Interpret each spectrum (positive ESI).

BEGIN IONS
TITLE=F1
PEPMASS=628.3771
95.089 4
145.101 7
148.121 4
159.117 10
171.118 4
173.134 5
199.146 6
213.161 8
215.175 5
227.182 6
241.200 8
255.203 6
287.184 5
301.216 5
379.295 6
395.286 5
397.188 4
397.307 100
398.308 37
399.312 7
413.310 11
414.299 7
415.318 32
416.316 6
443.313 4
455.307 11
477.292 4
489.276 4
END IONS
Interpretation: Ion C33H55O11+, likely [M+H]+ of C33H54O11; structure open. What was isolated is the M+1 isotope of that ion. (p = 0.74). RT = 5.2 min

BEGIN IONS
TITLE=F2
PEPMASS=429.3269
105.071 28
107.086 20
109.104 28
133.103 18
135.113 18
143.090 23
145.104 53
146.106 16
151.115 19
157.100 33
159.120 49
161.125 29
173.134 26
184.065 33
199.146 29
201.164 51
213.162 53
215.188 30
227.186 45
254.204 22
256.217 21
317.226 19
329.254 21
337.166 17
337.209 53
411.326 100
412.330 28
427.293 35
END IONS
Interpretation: Fragments with one fitting formula: 107.086 C8H11+, 105.071 C8H9+. Formula: undetermined. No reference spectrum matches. RT = 6.6 min

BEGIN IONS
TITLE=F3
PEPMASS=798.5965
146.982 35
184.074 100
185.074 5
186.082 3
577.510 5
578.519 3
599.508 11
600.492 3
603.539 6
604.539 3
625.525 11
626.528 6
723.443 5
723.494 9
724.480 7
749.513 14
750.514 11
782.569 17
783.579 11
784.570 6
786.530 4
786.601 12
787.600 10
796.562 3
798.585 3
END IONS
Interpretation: Tentative composition C45H85NO8P+. RT = 11.3 min.
Peaks: m/z 626.528 C37H73NO4P+ | m/z 782.569 C44H81NO8P+ (loss of CH4) | m/z 783.579 C44H82NO8P+•

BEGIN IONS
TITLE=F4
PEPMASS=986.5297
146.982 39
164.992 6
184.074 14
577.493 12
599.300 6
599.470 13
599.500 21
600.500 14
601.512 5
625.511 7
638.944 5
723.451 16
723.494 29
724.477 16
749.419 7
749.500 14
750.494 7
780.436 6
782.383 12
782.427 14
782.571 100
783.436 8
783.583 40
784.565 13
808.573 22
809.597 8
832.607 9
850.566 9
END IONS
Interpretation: Tentative composition C49H80NO19+. (p = 0.52). RT = 11.4 min.
Peaks: m/z 599.500 C39H67O4+ | m/z 600.500 C38H66NO4+ | m/z 723.451 C36H67O14+ | m/z 723.494 C48H67O5+ | m/z 724.477 C43H66NO8+ | m/z 750.494 C38H72NO13+ | m/z 780.436 C37H66NO16+ | m/z 782.383 C35H60NO18+ | m/z 782.427 C40H64NO14+ | m/z 783.436 C37H67O17+ | m/z 808.573 C46H80O11+•

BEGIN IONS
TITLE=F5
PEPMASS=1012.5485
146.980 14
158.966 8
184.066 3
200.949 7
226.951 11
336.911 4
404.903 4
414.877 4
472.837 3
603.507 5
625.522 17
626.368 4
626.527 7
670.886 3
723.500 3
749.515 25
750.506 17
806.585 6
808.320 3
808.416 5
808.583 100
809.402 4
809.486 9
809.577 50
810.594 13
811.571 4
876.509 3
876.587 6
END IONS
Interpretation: Tentative composition C53H84NNaO14P+. A better scan would help confirm this. (p = 0.73). RT = 12.3 min.
Peaks: m/z 146.980 C2H5NaO4P+ | m/z 808.416 C43H64NNaO10P+ | m/z 808.583 C51H79NNaO5+
Candidates for C53H84NO14P [M+Na]+, with the chance of each: 0.29 Ridaforolimus, COC1CC2CCC(C)C(O)(O2)C(=O)C(=O)N2CCCCC2C(=O)OC(C(C)CC2CCC(OP(C)(C)=O)C(OC)C2)CC(=O)C(C)C=C(C)C(O)C(OC)C(=O)C(C)CC(C)C=CC=CC=C1C | 0.71 not listed

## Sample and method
Source given for the study: animalia
Mass spectrometer: maXis
Preparation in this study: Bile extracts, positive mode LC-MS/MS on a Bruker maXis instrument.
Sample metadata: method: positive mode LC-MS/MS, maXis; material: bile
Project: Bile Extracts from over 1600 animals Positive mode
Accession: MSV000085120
